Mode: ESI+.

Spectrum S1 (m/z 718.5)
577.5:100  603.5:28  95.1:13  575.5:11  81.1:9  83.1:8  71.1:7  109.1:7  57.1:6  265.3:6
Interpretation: Lipid PE 34:1 (C39H76NO8P, [M+H]+); chains and positions are not fixed. A better scan would help confirm this. Eluted at 8.2 min.

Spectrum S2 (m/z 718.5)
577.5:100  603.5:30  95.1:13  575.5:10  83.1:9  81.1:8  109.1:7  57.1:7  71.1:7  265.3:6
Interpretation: Likely the lipid PE 34:1 (C39H76NO8P, [M+H]+). A better scan would help confirm this. Eluted at 8.3 min.

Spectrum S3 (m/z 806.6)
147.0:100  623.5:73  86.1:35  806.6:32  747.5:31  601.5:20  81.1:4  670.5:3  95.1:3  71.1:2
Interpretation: A weak lead: PC 36:3, C44H82NO8P, [M+Na]+. This spectrum alone may not be enough to confirm it. Eluted at 8.4 min.

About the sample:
Mass spectrometer: Orbitrap Fusion
Run type: standard
Material: vitamin B12 (cobalamin)
Method: Orbitrap Fusion
Data set: Microcystis cobalamin chemotyping
